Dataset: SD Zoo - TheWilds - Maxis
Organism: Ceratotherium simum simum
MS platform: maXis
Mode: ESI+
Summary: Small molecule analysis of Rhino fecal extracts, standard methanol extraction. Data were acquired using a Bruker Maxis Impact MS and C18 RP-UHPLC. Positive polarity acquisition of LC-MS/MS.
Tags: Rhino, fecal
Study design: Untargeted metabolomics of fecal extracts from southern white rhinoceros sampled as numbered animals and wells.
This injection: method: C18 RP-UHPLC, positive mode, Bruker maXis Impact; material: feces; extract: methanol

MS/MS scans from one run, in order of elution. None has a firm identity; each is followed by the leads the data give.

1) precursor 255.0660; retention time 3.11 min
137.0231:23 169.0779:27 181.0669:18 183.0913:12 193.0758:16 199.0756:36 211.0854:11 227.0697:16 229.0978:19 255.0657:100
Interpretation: Neutral losses: C2H2O3 to 181.0669. Formula: undetermined. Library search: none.

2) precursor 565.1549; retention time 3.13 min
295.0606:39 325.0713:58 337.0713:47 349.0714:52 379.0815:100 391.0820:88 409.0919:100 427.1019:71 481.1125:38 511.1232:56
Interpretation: The ion is C26H29O14+. This scan alone may not settle the call.

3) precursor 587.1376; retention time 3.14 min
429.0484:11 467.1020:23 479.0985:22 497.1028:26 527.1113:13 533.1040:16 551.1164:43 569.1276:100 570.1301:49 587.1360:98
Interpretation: Neutral losses: H2O to 569.1276, 2 H2O to 551.1164. Formula: undetermined. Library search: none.

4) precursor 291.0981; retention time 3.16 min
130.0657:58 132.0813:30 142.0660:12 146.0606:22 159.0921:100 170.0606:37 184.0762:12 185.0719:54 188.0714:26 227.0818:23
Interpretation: [M+H]+ of C14H14N2O5; best candidate, uncertain: Malonyltryptophan, O=C(O)CC(=O)NC(Cc1c[nH]c2ccccc12)C(=O)O. Class: Carboxylic acids and derivatives.
Candidates for C14H14N2O5 [M+H]+, with the chance of each: 0.67 Malonyltryptophan, O=C(O)CC(=O)NC(Cc1c[nH]c2ccccc12)C(=O)O | 0.33 other
Annotated peaks: 130.0657 C9H8N+ | 132.0813 C9H10N+ | 142.0660 C10H8N+ | 146.0606 C9H8NO+ | 159.0921 C10H11N2+ | 170.0606 C11H8NO+ | 184.0762 C12H10NO+ | 185.0719 C11H9N2O+ | 188.0714 C11H10NO2+ | 227.0818 C13H11N2O2+ (loss of CH2O2 + H2O)

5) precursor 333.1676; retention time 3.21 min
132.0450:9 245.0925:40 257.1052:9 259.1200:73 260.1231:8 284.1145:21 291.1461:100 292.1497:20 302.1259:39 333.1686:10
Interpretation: Tentative composition C15H21N6O3+.
Annotated peaks: 132.0450 C8H6NO+ | 245.0925 C13H13N2O3+ (loss of C2H8N4) | 257.1052 C13H13N4O2+ (loss of C2H8N2O) | 259.1200 C13H15N4O2+ (loss of C2H6N2O) | 284.1145 C14H14N5O2+ (loss of CH7NO) | 291.1461 C14H19N4O3+ (loss of CH2N2) | 302.1259 C14H16N5O3+ (loss of CH5N) | 333.1686 precursor

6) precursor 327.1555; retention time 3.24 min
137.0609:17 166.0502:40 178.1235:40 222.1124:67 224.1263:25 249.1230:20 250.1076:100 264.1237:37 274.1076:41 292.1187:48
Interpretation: C15H23N2O6+; most likely C15H22N2O6 as [M+H]+. No structure assigned.
Annotated peaks: 137.0609 C8H9O2+ | 166.0502 C8H8NO3+ | 178.1235 C11H16NO+ | 222.1124 C12H16NO3+ | 250.1076 C13H16NO4+ (loss of C2H7NO2) | 264.1237 C14H18NO4+ (loss of CH5NO2) | 274.1076 C15H16NO4+ (loss of 2 H2O + NH3) | 292.1187 C15H18NO5+ (loss of H2O + NH3)

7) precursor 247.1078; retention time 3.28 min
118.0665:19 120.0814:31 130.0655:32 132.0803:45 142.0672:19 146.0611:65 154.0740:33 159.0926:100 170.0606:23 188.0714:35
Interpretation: Small ions: 159.0926 C10H11N2+, 130.0655 C9H8N+, 120.0814 C8H10N+, 118.0665 C8H8N+. Formula: undetermined. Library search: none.

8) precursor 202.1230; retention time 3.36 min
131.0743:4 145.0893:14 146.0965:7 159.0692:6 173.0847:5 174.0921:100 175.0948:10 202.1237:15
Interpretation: [M+H]+ of C13H15NO; best candidate, uncertain: 6-ethoxy-2,4-dimethylquinoline, CCOc1ccc2nc(C)cc(C)c2c1. Class: Quinolines and derivatives.
Candidates for C13H15NO [M+H]+, with the chance of each: 0.68 6-ethoxy-2,4-dimethylquinoline, CCOc1ccc2nc(C)cc(C)c2c1 | 0.32 other
Annotated peaks: 145.0893 C10H11N+• | 146.0965 C10H12N+ (loss of C3H4O) | 174.0921 C11H12NO+ (loss of C2H4) | 202.1237 precursor

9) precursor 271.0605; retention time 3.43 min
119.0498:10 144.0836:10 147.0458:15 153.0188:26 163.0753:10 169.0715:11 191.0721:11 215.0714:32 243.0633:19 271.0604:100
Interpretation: The ion is C15H11O5+.

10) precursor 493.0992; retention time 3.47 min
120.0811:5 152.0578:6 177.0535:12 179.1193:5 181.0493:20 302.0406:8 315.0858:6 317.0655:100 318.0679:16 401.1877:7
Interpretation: Tentatively COc1cc(-c2oc3cc(O)cc(O)c3c(=O)c2OC2OC(C(=O)O)C(O)C(O)C2O)ccc1O or a related isomer (C22H20O13, [M+H]+). Class: Flavonoids.
Annotated peaks: 317.0655 C16H13O7+

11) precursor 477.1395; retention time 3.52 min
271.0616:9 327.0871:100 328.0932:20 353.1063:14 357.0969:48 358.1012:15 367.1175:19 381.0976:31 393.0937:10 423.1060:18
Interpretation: Likely COc1cc(-c2cc(=O)c3c(O)c(C4OC(CO)C(O)C(O)C4O)c(OC)cc3o2)ccc1O or a close isomer (C23H24O11, [M+H]+).
Annotated peaks: 271.0616 C15H11O5+ | 327.0871 C18H15O6+ | 357.0969 C19H17O7+ | 367.1175 C21H19O6+ | 381.0976 C21H17O7+ (loss of C2H8O4)

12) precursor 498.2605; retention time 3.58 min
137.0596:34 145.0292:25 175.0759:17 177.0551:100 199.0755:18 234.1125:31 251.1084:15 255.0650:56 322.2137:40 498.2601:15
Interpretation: Tentatively COc1cc(C=CC(=O)NCCCCN(CCCN)C(=O)C=Cc2ccc(O)c(OC)c2)ccc1O or a related isomer (C27H35N3O6, [M+H]+).
Candidates for C27H35N3O6 [M+H]+, with the chance of each: 0.30 COc1cc(C=CC(=O)NCCCCN(CCCN)C(=O)C=Cc2ccc(O)c(OC)c2)ccc1O | 0.28 Di-feruloyl-spermidine, COc1cc(C=CC(=O)NCCCCNCCCNC(=O)C=Cc2ccc(O)c(OC)c2)ccc1O | 0.05 COc1cc(C=CC(=O)NCCCN(CCCCN)C(=O)C=Cc2ccc(O)c(OC)c2)ccc1O | 0.05 COc1cc(C=CC(=O)N(CCCCNCCCN)C(=O)C=Cc2ccc(O)c(OC)c2)ccc1O | 0.32 other
Annotated peaks: 137.0596 C8H9O2+ | 145.0292 C9H5O2+ | 175.0759 C11H11O2+ | 177.0551 C10H9O3+ | 199.0755 C13H11O2+ | 234.1125 C13H16NO3+ | 251.1084 C17H15O2+ | 255.0650 C13H9N3O3+• | 322.2137 C17H28N3O3+ | 498.2601 precursor

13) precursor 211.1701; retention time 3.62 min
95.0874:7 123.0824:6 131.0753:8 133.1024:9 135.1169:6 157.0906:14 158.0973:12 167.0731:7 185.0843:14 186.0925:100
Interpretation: Tentative composition C13H23O2+. The call may need more than this one scan. Much of the strong signal is not assigned to this ion.

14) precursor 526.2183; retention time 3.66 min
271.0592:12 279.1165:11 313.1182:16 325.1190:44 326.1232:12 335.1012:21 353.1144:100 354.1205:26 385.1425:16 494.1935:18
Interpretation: Tentative composition C27H32N3O8+.
Annotated peaks: 271.0592 C13H9N3O4+• | 313.1182 C17H17N2O4+ | 325.1190 C18H17N2O4+ | 335.1012 C16H17NO7+• | 353.1144 C19H17N2O5+ | 385.1425 C20H21N2O6+ | 494.1935 C26H28N3O7+ (loss of CH4O)

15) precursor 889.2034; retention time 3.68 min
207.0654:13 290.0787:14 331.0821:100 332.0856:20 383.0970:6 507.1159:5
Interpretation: Tentatively Tricin 7-[sinapoyl-(->2)-glucuronyl-(1->2)-glucuronide], COc1cc(C=CC(=O)OC2C(OC3C(Oc4cc(O)c5c(=O)cc(-c6cc(OC)c(O)c(OC)c6)oc5c4)OC(C(=O)O)C(O)C3O)OC(C(=O)O)C(O)C2O)cc(OC)c1O or a related isomer (C40H40O23, [M+H]+). Class: Flavonoids.
Candidates for C40H40O23 [M+H]+, with the chance of each: 0.63 Tricin 7-[sinapoyl-(->2)-glucuronyl-(1->2)-glucuronide], COc1cc(C=CC(=O)OC2C(OC3C(Oc4cc(O)c5c(=O)cc(-c6cc(OC)c(O)c(OC)c6)oc5c4)OC(C(=O)O)C(O)C3O)OC(C(=O)O)C(O)C2O)cc(OC)c1O | 0.37 other
Annotated peaks: 207.0654 C11H11O4+ | 290.0787 C15H14O6+• | 331.0821 C17H15O7+ | 383.0970 C17H19O10+ | 507.1159 C23H23O13+

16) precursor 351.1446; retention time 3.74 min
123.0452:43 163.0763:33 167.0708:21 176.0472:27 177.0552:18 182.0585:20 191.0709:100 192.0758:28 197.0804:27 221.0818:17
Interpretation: C18H23O7+; most likely C18H22O7 as [M+H]+. No structure assigned.
Annotated peaks: 123.0452 C7H7O2+ | 163.0763 C10H11O2+ | 167.0708 C9H11O3+ | 176.0472 C10H8O3+• | 177.0552 C10H9O3+ | 182.0585 C9H10O4+• | 191.0709 C11H11O3+ | 221.0818 C12H13O4+

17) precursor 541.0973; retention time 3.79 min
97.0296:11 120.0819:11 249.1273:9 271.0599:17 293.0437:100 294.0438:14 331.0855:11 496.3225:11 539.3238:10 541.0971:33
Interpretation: Small ions: 120.0819 C8H10N+, 97.0296 C5H5O2+. Formula: undetermined. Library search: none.

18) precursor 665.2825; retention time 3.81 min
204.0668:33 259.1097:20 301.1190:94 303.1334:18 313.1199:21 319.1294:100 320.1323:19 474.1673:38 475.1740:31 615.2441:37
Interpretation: C34H41N4O10+; most likely C34H40N4O10 as [M+H]+. No structure assigned. Class: Tetrapyrroles and derivatives.
Annotated peaks: 204.0668 C11H10NO3+ | 259.1097 C14H15N2O3+ | 301.1190 C16H17N2O4+ | 303.1334 C13H21NO7+• | 313.1199 C17H17N2O4+ | 319.1294 C16H19N2O5+ | 474.1673 C26H24N3O6+ | 475.1740 C23H27N2O9+

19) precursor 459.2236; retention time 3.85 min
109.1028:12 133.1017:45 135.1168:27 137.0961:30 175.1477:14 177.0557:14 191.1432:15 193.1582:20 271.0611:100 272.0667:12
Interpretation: Tentative composition C22H35O10+.

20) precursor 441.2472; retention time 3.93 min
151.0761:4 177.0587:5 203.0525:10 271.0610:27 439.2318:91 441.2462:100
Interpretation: Tentative composition C21H38NaO8+. This scan alone may not settle the call.

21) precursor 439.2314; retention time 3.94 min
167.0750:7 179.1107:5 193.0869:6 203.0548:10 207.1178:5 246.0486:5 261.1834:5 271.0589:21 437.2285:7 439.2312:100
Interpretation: Formula: undetermined. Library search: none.

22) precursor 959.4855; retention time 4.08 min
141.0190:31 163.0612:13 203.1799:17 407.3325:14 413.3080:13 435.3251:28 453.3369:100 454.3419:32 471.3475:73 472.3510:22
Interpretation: Tentatively CC1(C)CCC2(C(=O)OC3OC(CO)C(O)C(O)C3O)CCC3(C)C(=CCC4C5(C)CC(O)C(OC6OC(C(=O)O)C(O)C(OC7OCC(O)C(O)C7O)C6O)C(C)(CO)C5CCC43C)C2C1 or a related isomer (C47H74O20, [M+H]+).
Candidates for C47H74O20 [M+H]+, with the chance of each: 0.10 CC1(C)CCC2(C(=O)OC3OC(CO)C(O)C(O)C3O)CCC3(C)C(=CCC4C5(C)CC(O)C(OC6OC(C(=O)O)C(O)C(OC7OCC(O)C(O)C7O)C6O)C(C)(CO)C5CCC43C)C2C1 | 0.90 other
Annotated peaks: 141.0190 C6H5O4+ | 163.0612 C6H11O5+ | 203.1799 C15H23+ | 407.3325 C29H43O+ | 413.3080 C27H41O3+ | 453.3369 C30H45O3+ | 471.3475 C30H47O4+

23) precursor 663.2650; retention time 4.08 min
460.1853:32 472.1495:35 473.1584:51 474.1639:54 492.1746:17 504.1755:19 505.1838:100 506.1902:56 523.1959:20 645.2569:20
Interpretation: Tentative composition C34H39N4O10+.
Annotated peaks: 472.1495 C23H24N2O9+• | 473.1584 C23H25N2O9+ | 474.1639 C23H26N2O9+• | 492.1746 C23H28N2O10+• | 504.1755 C24H28N2O10+• | 505.1838 C24H29N2O10+ | 506.1902 C24H30N2O10+• | 523.1959 C27H29N3O8+• | 645.2569 C34H37N4O9+ (loss of H2O)

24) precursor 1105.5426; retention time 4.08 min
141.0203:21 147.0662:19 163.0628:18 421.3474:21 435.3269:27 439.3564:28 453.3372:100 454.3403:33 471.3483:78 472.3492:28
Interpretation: Tentatively CC1OC(OC2C(OC3C(OC4CCC5(C)C(CCC6(C)C5CC=C5C7CC(C)(C(=O)OC8OC(CO)C(O)C(O)C8O)CC(O)C7(C)CCC56C)C4(C)CO)OC(C(=O)O)C(O)C3O)OCC(O)C2O)C(O)C(O)C1O or a related isomer (C53H84O24, [M+H]+).
Annotated peaks: 147.0662 C6H11O4+ | 421.3474 C30H45O+ | 435.3269 C30H43O2+ | 453.3372 C30H45O3+ | 471.3483 C30H47O4+

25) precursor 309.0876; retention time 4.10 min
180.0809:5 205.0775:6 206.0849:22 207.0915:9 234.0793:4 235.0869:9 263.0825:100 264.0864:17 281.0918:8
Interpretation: [M+H]+ of C17H12N2O4, probably Flazin, O=C(O)c1cc2c([nH]c3ccccc32)c(-c2ccc(CO)o2)n1. Class: Harmala alkaloids.
Candidates for C17H12N2O4 [M+H]+, with the chance of each: 0.81 Flazin, O=C(O)c1cc2c([nH]c3ccccc32)c(-c2ccc(CO)o2)n1 | 0.19 other
Annotated peaks: 180.0809 C13H10N+ | 205.0775 C14H9N2+ | 206.0849 C14H10N2+• | 235.0869 C15H11N2O+ (loss of C2H2O3) | 263.0825 C16H11N2O2+ (loss of CH2O2)

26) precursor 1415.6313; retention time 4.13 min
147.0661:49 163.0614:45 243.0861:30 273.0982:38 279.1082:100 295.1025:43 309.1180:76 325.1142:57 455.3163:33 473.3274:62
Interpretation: Formula: undetermined. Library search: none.

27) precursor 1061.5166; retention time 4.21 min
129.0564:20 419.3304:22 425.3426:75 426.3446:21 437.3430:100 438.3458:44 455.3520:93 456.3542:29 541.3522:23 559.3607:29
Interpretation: Formula: undetermined. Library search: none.

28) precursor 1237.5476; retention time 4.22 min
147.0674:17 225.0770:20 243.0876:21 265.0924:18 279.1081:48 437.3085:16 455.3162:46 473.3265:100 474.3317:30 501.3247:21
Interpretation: C57H89O29+; most likely C57H88O29 as [M+H]+. No structure assigned. Class: Prenol lipids.
Candidates for C57H88O29 [M+H]+, with the chance of each: 0.05 CC1OC(OC2C(OC(=O)C34CCC(C)(C)CC3C3=CCC5C6(C)CC(O)C(OC7OC(C(=O)O)C(O)C(O)C7O)C(C)(C(=O)O)C6CCC5(C)C3(C)CC4O)OCC(O)C2O)C(O)C(O)C1OC1OCC(O)C(OC2OCC(O)(CO)C2O)C1O (in silico) | 0.04 CC1OC(OC2C(OC(=O)C34CCC(C)(C)CC3C3=CCC5C6(C)CC(O)C(OC7OC(C(=O)O)C(O)C(O)C7O)C(C)(C(=O)O)C6CCC5(C)C3(C)CC4O)OCC(O)C2O)C(O)C(OC2OCC(O)(CO)C2O)C1OC1OCC(O)C(O)C1O | 0.03 CC1OC(OC2C(OC(=O)C34CCC(C)(C)CC3C3=CCC5C6(C)CC(O)C(OC7OC(C(=O)O)C(O)C(O)C7O)C(C)(C(=O)O)C6CCC5(C)C3(C)CC4O)OCC(O)C2O)C(O)C(OC2OCC(O)C(O)C2O)C1OC1OCC(O)C(O)C1O | 0.88 other
Annotated peaks: 225.0770 C11H13O5+ | 243.0876 C11H15O6+ | 265.0924 C10H17O8+ | 279.1081 C11H19O8+ | 437.3085 C29H41O3+ | 455.3162 C29H43O4+ | 473.3265 C29H45O5+ | 501.3247 C30H45O6+

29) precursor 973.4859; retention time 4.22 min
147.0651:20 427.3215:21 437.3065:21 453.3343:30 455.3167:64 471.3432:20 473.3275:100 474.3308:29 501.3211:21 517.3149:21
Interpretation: Formula: undetermined. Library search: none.

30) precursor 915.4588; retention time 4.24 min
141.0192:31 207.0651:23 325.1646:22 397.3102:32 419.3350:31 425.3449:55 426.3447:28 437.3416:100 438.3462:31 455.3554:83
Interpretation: C45H71O19+; most likely C45H70O19 as [M+H]+. No structure assigned.
Annotated peaks: 141.0192 C6H5O4+ | 207.0651 C11H11O4+ | 325.1646 C17H25O6+ | 397.3102 C27H41O2+ | 419.3350 C30H43O+ | 425.3449 C29H45O2+ | 437.3416 C30H45O2+ | 455.3554 C30H47O3+
